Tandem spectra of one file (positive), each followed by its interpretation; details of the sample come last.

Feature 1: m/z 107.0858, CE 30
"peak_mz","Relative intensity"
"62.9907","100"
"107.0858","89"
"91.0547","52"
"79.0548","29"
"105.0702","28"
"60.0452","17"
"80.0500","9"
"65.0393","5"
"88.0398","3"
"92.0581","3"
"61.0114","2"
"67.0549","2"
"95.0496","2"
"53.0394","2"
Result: Losses from the precursor: C2H4 to 79.0548. The ion is C8H11+. Eluted at 558 s.

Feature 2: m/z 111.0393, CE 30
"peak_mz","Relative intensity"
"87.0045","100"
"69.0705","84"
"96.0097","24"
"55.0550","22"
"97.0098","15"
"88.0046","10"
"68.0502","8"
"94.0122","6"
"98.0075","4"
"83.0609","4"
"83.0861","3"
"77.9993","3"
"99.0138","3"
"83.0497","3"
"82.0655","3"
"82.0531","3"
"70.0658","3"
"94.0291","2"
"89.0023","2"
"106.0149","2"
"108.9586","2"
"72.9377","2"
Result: Unknown. The spectrum may be mixed. Eluted at 558 s.

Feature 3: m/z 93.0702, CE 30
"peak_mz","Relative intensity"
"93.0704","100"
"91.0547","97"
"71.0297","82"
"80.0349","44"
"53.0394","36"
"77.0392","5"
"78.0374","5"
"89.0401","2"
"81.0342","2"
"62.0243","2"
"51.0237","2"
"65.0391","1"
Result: Ion formula probably C7H9+. The call may need more than this one scan. Eluted at 559 s.

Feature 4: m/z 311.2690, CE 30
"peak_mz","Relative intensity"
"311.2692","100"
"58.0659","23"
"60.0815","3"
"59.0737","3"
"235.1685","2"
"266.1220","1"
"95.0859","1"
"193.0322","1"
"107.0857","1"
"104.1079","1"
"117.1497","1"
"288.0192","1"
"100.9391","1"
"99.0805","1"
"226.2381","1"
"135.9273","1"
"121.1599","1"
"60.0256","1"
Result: Ion formula probably C18H35N2O2+. Eluted at 558 s.

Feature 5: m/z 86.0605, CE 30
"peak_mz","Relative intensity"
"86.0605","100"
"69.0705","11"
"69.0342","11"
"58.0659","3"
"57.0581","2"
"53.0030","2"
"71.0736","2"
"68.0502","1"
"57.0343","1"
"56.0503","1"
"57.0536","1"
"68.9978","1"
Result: Losses from the precursor: NH3 to 69.0342. Likely formula C4H7NO ([M+H]+, ion C4H8NO+). The spectrum may be mixed. Eluted at 557 s.
Possible structures (probability): 2-Pyrrolidinone, OC1=NCCC1 as [M+H]+ 12%; gamma-Aminobutyric acid, NCCCC(=O)O as [M+H-H2O]+ 4%; not listed 84%

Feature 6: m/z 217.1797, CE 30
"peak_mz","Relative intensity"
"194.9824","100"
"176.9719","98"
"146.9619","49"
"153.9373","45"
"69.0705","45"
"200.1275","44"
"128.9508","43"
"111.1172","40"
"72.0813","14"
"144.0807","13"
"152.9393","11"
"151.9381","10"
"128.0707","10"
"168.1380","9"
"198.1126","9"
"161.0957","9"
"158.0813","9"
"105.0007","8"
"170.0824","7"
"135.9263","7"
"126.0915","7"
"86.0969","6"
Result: Likely formula C12H24O3 ([M+H]+, ion C12H25O3+). Some main peaks are unassigned, so the spectrum may be mixed. Eluted at 558 s.

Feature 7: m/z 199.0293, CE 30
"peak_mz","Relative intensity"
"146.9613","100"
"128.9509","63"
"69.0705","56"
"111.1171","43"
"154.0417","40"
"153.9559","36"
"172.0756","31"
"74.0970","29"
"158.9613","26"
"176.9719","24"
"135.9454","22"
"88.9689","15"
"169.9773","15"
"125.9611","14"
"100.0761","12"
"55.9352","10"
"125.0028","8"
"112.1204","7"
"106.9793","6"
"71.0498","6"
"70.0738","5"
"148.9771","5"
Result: Probably not a sample metabolite as such: iron adduct ion, FeC7H13NO2+. The spectrum may be mixed. Eluted at 558 s.

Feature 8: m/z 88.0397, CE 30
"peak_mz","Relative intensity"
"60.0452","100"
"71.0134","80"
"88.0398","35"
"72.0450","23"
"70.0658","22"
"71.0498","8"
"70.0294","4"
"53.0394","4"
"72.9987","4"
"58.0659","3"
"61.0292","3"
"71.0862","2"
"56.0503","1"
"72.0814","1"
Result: Losses from the precursor: NH3 to 71.0134, CO to 60.0452. Likely formula C3H5NO2 ([M+H]+, ion C3H6NO2+). The spectrum may be mixed. Eluted at 557 s.
Possible structures for C3H5NO2 [M+H]+ (probability): Dehydroalanine, C=C(N)C(=O)O 13%; 2-Oxazolidinone, O=C1NCCO1 13%; Pyruvamide, CC(=O)C(N)=O 12%; 2-iminiopropanoate, CC(=N)C(=O)O 6%; 3-hydroxy-3-methylaziridin-2-one, CC1(O)NC1=O 3%; not listed 53%

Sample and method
Organism: Mus musculus
Instrument: Thermo Q Exactive Orbitrap
Time: day 21 after surgery
Method: positive mode
Treatment: sham surgery
Strain: C57BL/6
Material: kidney
Sample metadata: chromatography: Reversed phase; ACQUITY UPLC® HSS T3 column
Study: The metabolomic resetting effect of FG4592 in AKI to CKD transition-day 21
